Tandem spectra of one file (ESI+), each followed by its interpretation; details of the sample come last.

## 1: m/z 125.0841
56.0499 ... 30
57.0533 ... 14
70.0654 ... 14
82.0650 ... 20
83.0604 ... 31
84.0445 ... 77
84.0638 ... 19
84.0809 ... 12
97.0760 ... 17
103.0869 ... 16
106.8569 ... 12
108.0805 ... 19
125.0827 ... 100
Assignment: Fragments with one fitting formula: 108.0805 C7H10N+, 84.0809 C5H10N+, 84.0445 C4H6NO+, 83.0604 C4H7N2+, 82.0650 C5H8N+, 70.0654 C4H8N+, 56.0499 C3H6N+. No confident formula. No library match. Retention time: 21.5 min.

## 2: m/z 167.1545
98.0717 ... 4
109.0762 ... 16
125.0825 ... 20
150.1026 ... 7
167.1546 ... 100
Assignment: Tentative composition C10H19N2+. Retention time: 21.5 min.

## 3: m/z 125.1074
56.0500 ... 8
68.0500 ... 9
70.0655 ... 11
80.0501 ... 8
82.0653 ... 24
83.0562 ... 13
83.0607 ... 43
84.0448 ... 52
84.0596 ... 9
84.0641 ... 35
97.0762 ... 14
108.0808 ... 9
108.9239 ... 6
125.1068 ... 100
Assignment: Composition C7H13N2+; not identified further. Estimated probability 0.99. Retention time: 21.5 min.
Fragment ions: 125.1068 precursor | 108.0808 C7H10N+ (NH3 lost) | 97.0762 C5H9N2+ (C2H4 lost) | 83.0607 C4H7N2+ (C3H6 lost) | 82.0653 C5H8N+ (C2H5N lost) | 80.0501 C5H6N+ (C2H7N lost) | 70.0655 C4H8N+ (C3H5N lost) | 68.0500 C4H6N+ (C3H7N lost) | 56.0500 C3H6N+ (C4H7N lost)

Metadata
Mass spectrometer: Thermo Q-Exactive Focus
Sample metadata: run type: pooled QC
Project: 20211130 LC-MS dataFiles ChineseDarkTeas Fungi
